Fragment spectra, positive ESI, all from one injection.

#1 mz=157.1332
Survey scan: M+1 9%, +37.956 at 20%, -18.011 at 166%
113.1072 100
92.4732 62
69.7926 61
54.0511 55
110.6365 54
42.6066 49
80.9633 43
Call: Ion formula probably C8H17N2O+. Much of the strong signal is not assigned to this ion. Eluted at 13.5 min. Energy setting: 50.

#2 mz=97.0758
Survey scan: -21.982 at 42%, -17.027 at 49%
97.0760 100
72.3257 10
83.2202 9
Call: Ion formula probably C5H9N2+. A better scan would help confirm this. Eluted at 13.5 min. Energy setting: 50.

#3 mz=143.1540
100.1122 100 C6H14N+ (loss of C2H5N)
72.0811 27 C4H10N+ (loss of C4H9N)
74.8016 19
117.9752 17
112.4842 15
113.7430 14
Call: Ion C8H19N2+, likely [M+H]+ of C8H18N2; structure open. The spectrum may be mixed. Eluted at 13.5 min. Energy setting: 50.

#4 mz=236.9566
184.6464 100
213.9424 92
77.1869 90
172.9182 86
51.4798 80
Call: Reads as inorganic or metal-containing ion. A better scan would help confirm this. Eluted at 13.5 min. Energy setting: 50.

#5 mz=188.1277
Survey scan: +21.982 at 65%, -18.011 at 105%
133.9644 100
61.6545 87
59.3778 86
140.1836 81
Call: The ion is C9H18NO3+. A better scan would help confirm this. Much of the strong signal is not assigned to this ion. Eluted at 13.5 min. Energy setting: 50.

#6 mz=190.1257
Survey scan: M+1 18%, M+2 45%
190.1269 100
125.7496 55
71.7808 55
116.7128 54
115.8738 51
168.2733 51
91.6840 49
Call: The ion is C9H20NOS+. A better scan would help confirm this. Much of the strong signal is not assigned to this ion. Eluted at 13.5 min. Energy setting: 50.

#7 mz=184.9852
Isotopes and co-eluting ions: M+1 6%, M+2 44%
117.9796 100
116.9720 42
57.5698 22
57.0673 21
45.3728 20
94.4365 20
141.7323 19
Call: Reads as inorganic or metal-containing ion. A better scan would help confirm this. Eluted at 13.5 min. Energy setting: 50.

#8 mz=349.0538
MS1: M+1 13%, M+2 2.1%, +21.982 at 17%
137.0459 100 C5H5N4O+ (piece *n1cnc2c(=O)nc[nH]c21)
82.5004 12
72.7301 11
97.0280 11 C5H5O2+
98.7324 10
Call: [M+H]+ of C10H13N4O8P, probably Inosine-5'-monophosphate, O=c1nc[nH]c2c1ncn2C1OC(COP(=O)(O)O)C(O)C1O. Class: Purine nucleotides. Eluted at 13.5 min. Energy setting: 50.
Ranked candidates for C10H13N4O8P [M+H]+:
Inosine-5'-monophosphate, O=c1nc[nH]c2c1ncn2C1OC(COP(=O)(O)O)C(O)C1O, p=88%
other, p=12%

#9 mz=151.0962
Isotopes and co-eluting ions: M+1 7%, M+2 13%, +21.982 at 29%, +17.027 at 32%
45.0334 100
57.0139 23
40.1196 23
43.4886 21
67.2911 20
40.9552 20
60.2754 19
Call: Ion C6H15O4+, likely [M+H]+ of C6H14O4; structure open. Much of the strong signal is not assigned to this ion. Eluted at 13.5 min. Energy setting: 50.

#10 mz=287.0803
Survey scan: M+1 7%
180.0808 100
177.0677 83 C7H14O3P+ (loss of C2H7O3P)
97.0051 43 CH6O3P+ (loss of C8H15O3P)
111.0208 31 C2H8O3P+ (loss of C7H13O3P)
58.9720 28
Call: Ion formula probably C9H21O6P2+. A better scan would help confirm this. Eluted at 13.5 min. Energy setting: 50.

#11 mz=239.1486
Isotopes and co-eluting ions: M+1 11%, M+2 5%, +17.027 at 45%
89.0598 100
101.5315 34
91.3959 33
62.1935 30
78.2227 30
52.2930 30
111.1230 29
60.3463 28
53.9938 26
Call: Tentatively pentaethylene glycol, OCCOCCOCCOCCOCCO (C10H22O6, [M+H]+). Much of the strong signal is not assigned to this ion. Eluted at 13.5 min. Energy setting: 50.

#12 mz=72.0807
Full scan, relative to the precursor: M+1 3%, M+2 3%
72.0807 100 precursor
55.0543 32 C4H7+ (loss of NH3)
44.0494 19 C2H6N+ (loss of C2H4)
61.2062 8
61.0117 8
66.5604 8
41.4259 7
Call: Ion C4H10N+, likely [M+H]+ of C4H9N; structure open. Eluted at 13.5 min. Energy setting: 50.
Ranked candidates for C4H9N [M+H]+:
Pyrrolidine, C1CCNC1, p=18%
other, p=82%

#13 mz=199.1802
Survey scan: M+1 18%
74.0966 100 C4H12N+ (loss of C7H11NO)
100.0759 28 C5H10NO+ (loss of C6H13N)
124.1790 24
91.4358 24
77.8362 23
55.0545 22 C4H7+ (loss of C7H16N2O)
93.4196 22
54.2279 21
Call: Ion C11H23N2O+, likely [M+H]+ of C11H22N2O; structure open. Class: Organic carbonic acids and derivatives. Eluted at 13.5 min. Energy setting: 50.
Ranked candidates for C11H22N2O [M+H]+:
3-cyclohexyl-1,1-diethylurea, CCN(CC)C(=O)NC1CCCCC1, p=20%
other, p=80%

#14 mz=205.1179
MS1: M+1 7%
84.0806 100 C5H10N+ (loss of C3H7NO4)
83.9222 12
Call: The ion is C8H17N2O4+. Class: Carboxylic acids and derivatives. A better scan would help confirm this. Eluted at 13.5 min. Energy setting: 50.
Ranked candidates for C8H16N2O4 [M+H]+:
CML - carboxymethyl lysine, NC(CCCCNCC(=O)O)C(=O)O, p=39%
other, p=61%

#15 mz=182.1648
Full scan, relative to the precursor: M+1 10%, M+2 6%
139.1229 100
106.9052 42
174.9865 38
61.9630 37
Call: Ion formula probably C10H20N3+. Much of the strong signal is not assigned to this ion. Eluted at 13.5 min. Energy setting: 50.

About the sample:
Organism: Homo sapiens (uninfected)
Mass spectrometer: Thermo Orbitrap Exploris 240
Sample metadata: material: red blood cells; health: uninfected; time: 12 h; treatment: vehicle (DMSO); chromatography: HILIC; Atlantis Premier BEH Z-HILIC (100 x 2.1mm, 1.7um)
Study: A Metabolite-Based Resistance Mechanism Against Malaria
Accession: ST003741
